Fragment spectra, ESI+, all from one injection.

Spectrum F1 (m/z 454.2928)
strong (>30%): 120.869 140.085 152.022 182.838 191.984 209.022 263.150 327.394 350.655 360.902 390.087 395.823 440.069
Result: Ion formula C21H45NO7P+; adduct and structure open. A better scan would help confirm this. tR 554 s.

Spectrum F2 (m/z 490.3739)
strong (>30%): 104.107 [C5H14NO+] 490.374 [C26H52NO7+ precursor]
medium (5-30%): 132.102 [C6H14NO2+]
weak (<5%): 86.096 105.110
Result: Likely LDGCC 16:0, CCCCCCCCCCCCCCCC(=O)OCC(O)COC(OCC[N+](C)(C)C)C(=O)[O-] or a close isomer (C26H51NO7, [M+H]+). tR 555 s.
Structure candidates for C26H51NO7 [M+H]+, most likely first: LDGCC 16:0, CCCCCCCCCCCCCCCC(=O)OCC(O)COC(OCC[N+](C)(C)C)C(=O)[O-], p=84%; other, p=16%

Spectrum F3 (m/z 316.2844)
strong (>30%): 88.075 [C4H10NO+] 106.086 [C4H12NO2+] 255.231 [C16H31O2+ (C2H7NO lost)]
medium (5-30%): 70.065 [C4H8N+] 171.089 292.030 298.185 298.273 [C18H36NO2+ (H2O lost)] 316.282 [C18H38NO3+ precursor]
weak (<5%): 58.993 74.060 [C3H8NO+] 116.096 116.106 134.117 140.036 155.111 170.086 221.853 248.136 250.806 254.159 256.139 256.175 284.134 284.168 293.046 297.033 298.149
Result: Likely N,N-bis(2-hydroxyethyl)tetradecanamide, CCCCCCCCCCCCCC(=O)N(CCO)CCO or a close isomer (C18H37NO3, [M+H]+). tR 568 s.
Structure candidates for C18H37NO3 [M+H]+, most likely first: N,N-bis(2-hydroxyethyl)tetradecanamide, CCCCCCCCCCCCCC(=O)N(CCO)CCO, p=71%; other, p=29%

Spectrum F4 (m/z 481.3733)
strong (>30%): 59.049 [C3H7O+] 104.106 117.091 [C6H13O2+] 173.153 [C10H21O2+]
medium (5-30%): 51.028 56.900 57.070 [C4H9+] 81.070 [C6H9+] 87.980 93.070 [C7H9+] 95.085 [C7H11+] 97.101 [C7H13+] 109.101 [C8H13+] 115.112 [C7H15O+] 119.086 [C9H11+] 133.086 [C6H13O3+] 135.117 [C10H15+] 140.143 155.146 200.773 203.108 225.165 367.726 403.437 407.184 472.169
Result: Likely formula C25H52O8 ([M+H]+, ion C25H53O8+). Likely class: Organooxygen compounds. tR 571 s.

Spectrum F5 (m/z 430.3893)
strong (>30%): 311.294 [C20H39O2+ (C5H13NO2 lost)]
medium (5-30%): 312.297 430.388 [C25H52NO4+ precursor]
Result: Tentative composition C25H52NO4+. tR 576 s.
Structure candidates, most likely first: bis(2-hydroxyethyl)-methyl-(2-octadecanoyloxyethyl)azanium, CCCCCCCCCCCCCCCCCC(=O)OCC[N+](C)(CCO)CCO as [M]+, p=23%; 2-(2-prop-2-enoxyethoxy)ethyl octadecanoate, C=CCOCCOCCOC(=O)CCCCCCCCCCCCCCCCC as [M+NH4]+, p=7%; other, p=70%

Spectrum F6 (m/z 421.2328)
strong (>30%): 321.142 [C12H27NaO6P+ (C6H12O lost)] 421.232 [C18H39NaO7P+ precursor]
medium (5-30%): 146.981 [C2H5NaO4P+] 203.043 [C6H13NaO4P+] 221.054 [C6H15NaO5P+] 227.199 [C14H27O2+ (C4H12NaO5P lost)] 341.264 [C18H38NaO4+ (HPO3 lost)] 403.262
weak (<5%): 89.059 [C4H9O2+] 95.085 [C7H11+] 107.085 [C8H11+] 109.100 [C8H13+] 119.085 [C9H11+] 121.101 [C9H13+] 133.101 [C10H13+] 145.101 [C11H13+] 147.116 [C11H15+] 149.096 [C10H13O+] 157.101 [C12H13+] 159.117 [C12H15+] 171.117 [C13H15+] 173.132 [C13H17+] 201.127 [C14H17O+] 279.137 333.183 361.180 403.223 407.998
Result: Likely Tri(butoxyethyl)phosphate, CCCCOCCOP(=O)(OCCOCCCC)OCCOCCCC or a close isomer (C18H39O7P, [M+Na]+). Likely class: Organic phosphoric acids and derivatives. tR 577 s.
Structure candidates for C18H39O7P [M+Na]+, most likely first: Tri(butoxyethyl)phosphate, CCCCOCCOP(=O)(OCCOCCCC)OCCOCCCC, p=46%; tris(6-hydroxyhexyl) phosphate, O=P(OCCCCCCO)(OCCCCCCO)OCCCCCCO, p=20%; tris[2-(2-methylpropoxy)ethyl] phosphate, CC(C)COCCOP(=O)(OCCOCC(C)C)OCCOCC(C)C, p=6%; CCCCC(O)COP(=O)(OCC(O)CCCC)OCC(O)CCCC (in silico), p=3%; other, p=25%

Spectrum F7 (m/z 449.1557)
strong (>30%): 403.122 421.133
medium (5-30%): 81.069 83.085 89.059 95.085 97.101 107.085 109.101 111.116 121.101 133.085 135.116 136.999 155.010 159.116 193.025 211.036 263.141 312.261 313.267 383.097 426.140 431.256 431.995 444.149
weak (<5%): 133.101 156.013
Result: Low-mass fragments fit 159.116 C12H15+, 135.116 C10H15+, 133.085 C6H13O3+, 121.101 C9H13+, 111.116 C8H15+, 109.101 C8H13+, 107.085 C8H11+, 97.101 C7H13+, 95.085 C7H11+, 89.059 C4H9O2+, 83.085 C6H11+, 81.069 C6H9+. No confident formula. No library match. tR 582 s.

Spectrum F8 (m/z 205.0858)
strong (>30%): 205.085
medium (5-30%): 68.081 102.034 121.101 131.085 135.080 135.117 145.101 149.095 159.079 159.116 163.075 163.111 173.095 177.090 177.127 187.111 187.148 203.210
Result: Ion formula C12H13O3+; adduct and structure open. tR 583 s.

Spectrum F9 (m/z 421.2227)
strong (>30%): 341.265 [C18H38NaO4+ (SO3 lost)]
weak (<5%): 359.261
Result: Likely formula C18H38O7S ([M+Na]+, ion C18H38NaO7S+). A better scan would help confirm this. tR 598 s.
Structure candidates for C18H38O7S [M+Na]+, most likely first: 2-[2-(2-dodecoxyethoxy)ethoxy]ethyl hydrogen sulfate, CCCCCCCCCCCCOCCOCCOCCOS(=O)(=O)O, p=38%; other, p=62%

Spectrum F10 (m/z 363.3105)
strong (>30%): 89.059 133.085
medium (5-30%): 57.070 [C4H9+] 71.085 [C5H11+] 85.101 [C6H13+] 90.062 107.070 [C4H11O3+] 134.089 151.096 [C6H15O4+] 177.111 195.122 [C8H19O5+ (C12H24 lost)]
weak (<5%): 72.088 73.064 86.104 97.101 130.086 196.126
Result: Tentatively 3,6,9,12-Tetraoxatetracosan-1-ol, CCCCCCCCCCCCOCCOCCOCCOCCO or a related isomer (C20H42O5, [M+H]+). Likely class: Organooxygen compounds. tR 610 s.
Structure candidates for C20H42O5 [M+H]+, most likely first: 3,6,9,12-Tetraoxatetracosan-1-ol, CCCCCCCCCCCCOCCOCCOCCOCCO, p=65%; other, p=35%

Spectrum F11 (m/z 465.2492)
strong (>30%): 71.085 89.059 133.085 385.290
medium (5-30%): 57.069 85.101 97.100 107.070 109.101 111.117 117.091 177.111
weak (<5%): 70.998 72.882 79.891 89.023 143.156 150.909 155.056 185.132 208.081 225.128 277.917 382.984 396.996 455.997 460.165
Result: Mass differences fit SO3 to 385.290. Low-mass fragments fit 133.085 C6H13O3+, 117.091 C6H13O2+, 109.101 C8H13+, 107.070 C4H11O3+, 97.100 C7H13+, 89.059 C4H9O2+, 85.101 C6H13+, 71.085 C5H11+, 57.069 C4H9+. Often a marker: 133.085 (polyethylene glycol unit), 89.059 (polyethylene glycol unit); isomers are possible. Tentative formulas, best first: C25H37O8+, score 0.11. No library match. tR 616 s.

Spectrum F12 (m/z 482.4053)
strong (>30%): 89.059 133.085 283.174 [C12H27O7+ (C13H29N lost)]
medium (5-30%): 57.070 [C4H9+] 71.085 [C5H11+] 85.101 [C6H13+] 107.070 [C4H11O3+] 113.133 [C8H17+] 117.091 [C6H13O2+] 130.087 177.111 195.122 [C8H19O5+] 227.201 239.148 [C10H23O6+]
weak (<5%): 72.942 78.000 95.085 105.136 108.879 111.117 113.973 127.163 218.885 242.258 480.000
Result: Likely formula C25H52O7 ([M+NH4]+, ion C25H56NO7+). Likely class: Organooxygen compounds. tR 620 s.
Structure candidates for C25H52O7 [M+NH4]+, most likely first: CCCCCCCCCCCCCOCCOCCOCCOCCOCCOCCO, p=27%; CCCCCCCCCCCC(C)OCCOCCOCCOCCOCCOCCO (in silico), p=8%; other, p=65%

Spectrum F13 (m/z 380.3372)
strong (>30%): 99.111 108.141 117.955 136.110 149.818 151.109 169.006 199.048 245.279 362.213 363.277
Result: Ion formula C20H46NO5+; adduct and structure open. A better scan would help confirm this. tR 620 s.

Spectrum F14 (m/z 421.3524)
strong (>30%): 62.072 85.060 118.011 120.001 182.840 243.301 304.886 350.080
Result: Ion formula C23H49O6+; adduct and structure open. A better scan would help confirm this. tR 622 s.

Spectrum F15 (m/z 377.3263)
strong (>30%): 89.059 133.085 195.122 [C8H19O5+ (C13H26 lost)]
medium (5-30%): 57.070 [C4H9+] 71.085 [C5H11+] 85.101 [C6H13+] 107.070 [C4H11O3+] 130.086 151.096 [C6H15O4+] 177.112 227.201
weak (<5%): 69.070 83.085 95.085 97.100 109.101 111.116 331.299 359.293
Result: Tentatively 2-[2-[2-(2-tridecoxyethoxy)ethoxy]ethoxy]ethanol, CCCCCCCCCCCCCOCCOCCOCCOCCO or a related isomer (C21H44O5, [M+H]+). Likely class: Organooxygen compounds. tR 629 s.
Structure candidates for C21H44O5 [M+H]+, most likely first: 2-[2-[2-(2-tridecoxyethoxy)ethoxy]ethoxy]ethanol, CCCCCCCCCCCCCOCCOCCOCCOCCO, p=57%; other, p=43%

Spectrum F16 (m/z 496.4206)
strong (>30%): 71.085 [C5H11+] 89.059 133.085 177.112 283.174 [C12H27O7+]
medium (5-30%): 57.070 [C4H9+] 59.049 [C3H7O+] 85.101 [C6H13+] 107.070 [C4H11O3+] 113.132 [C8H17+] 117.091 [C6H13O2+] 184.074 195.123 [C8H19O5+] 239.149
weak (<5%): 93.955 117.069 129.904 130.086 131.078 151.096 [C6H15O4+] 171.174 173.945 195.870 217.230 248.282 402.073 437.282 485.791
Result: Likely formula C26H54O7 ([M+NH4]+, ion C26H58NO7+). tR 636 s.
Structure candidates for C26H54O7 [M+NH4]+, most likely first: 3,6,9,12,15,18-Hexaoxadotriacontan-1-ol, CCCCCCCCCCCCCCOCCOCCOCCOCCOCCOCCO, p=30%; CCCCCCCCCCCCC(C)OCCOCCOCCOCCOCCOCCO (in silico), p=7%; other, p=63%

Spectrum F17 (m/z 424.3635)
strong (>30%): 89.059 133.086
medium (5-30%): 57.070 [C4H9+] 71.085 [C5H11+] 85.101 [C6H13+] 107.070 [C4H11O3+] 151.096 [C6H15O4+] 177.111 195.122 [C8H19O5+] 239.149 [C10H23O6+ (C12H27N lost)] 407.334
weak (<5%): 73.064 87.044 97.101 [C7H13+] 99.116 [C7H15+] 111.116 113.132 117.090 130.086 257.247 410.126
Result: Likely Laureth-5, CCCCCCCCCCCCOCCOCCOCCOCCOCCO or a close isomer (C22H46O6, [M+NH4]+). Likely class: Organooxygen compounds. tR 640 s.
Structure candidates for C22H46O6 [M+NH4]+, most likely first: Laureth-5, CCCCCCCCCCCCOCCOCCOCCOCCOCCO, p=80%; other, p=20%

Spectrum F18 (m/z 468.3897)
strong (>30%): 89.059 133.086
medium (5-30%): 57.070 [C4H9+] 71.085 [C5H11+] 85.101 [C6H13+] 107.070 [C4H11O3+] 117.091 [C6H13O2+] 130.086 177.112 257.247 [C16H33O2+] 283.174 [C12H27O7+ (C12H27N lost)]
weak (<5%): 73.064 87.044 90.063 97.101 99.116 111.116 113.132 134.089 151.096 169.194 195.122 [C8H19O5+] 239.149 [C10H23O6+] 451.362
Result: Likely formula C24H50O7 ([M+NH4]+, ion C24H54NO7+). Likely class: Organooxygen compounds. tR 650 s.
Structure candidates for C24H50O7 [M+NH4]+, most likely first: Hexaethylene glycol monododecyl ether, CCCCCCCCCCCCOCCOCCOCCOCCOCCOCCO, p=38%; CCCCCCCCCCC(C)OCCOCCOCCOCCOCCOCCO (in silico), p=5%; other, p=57%

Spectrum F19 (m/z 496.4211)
strong (>30%): 89.059 133.085
medium (5-30%): 57.070 [C4H9+] 71.085 [C5H11+] 85.101 [C6H13+] 90.062 107.070 [C4H11O3+] 130.086 134.089 177.112 195.122 [C8H19O5+] 283.174 [C12H27O7+]
weak (<5%): 73.064 [C4H9O+] 83.085 87.044 97.100 99.116 111.116 113.132 117.090 [C6H13O2+] 151.096 169.195 239.147 [C10H23O6+] 257.247 451.362 [C24H51O7+ (C2H7N lost)]
Result: Likely formula C26H54O7 ([M+NH4]+, ion C26H58NO7+). tR 654 s.
Structure candidates for C26H54O7 [M+NH4]+, most likely first: 3,6,9,12,15,18-Hexaoxadotriacontan-1-ol, CCCCCCCCCCCCCCOCCOCCOCCOCCOCCOCCO, p=30%; CCCCCCCCCCCCC(C)OCCOCCOCCOCCOCCOCCO (in silico), p=7%; other, p=63%

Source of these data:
Source given for the study: environmental samples
Acquired on: LTQ Orbitrap Elite
Run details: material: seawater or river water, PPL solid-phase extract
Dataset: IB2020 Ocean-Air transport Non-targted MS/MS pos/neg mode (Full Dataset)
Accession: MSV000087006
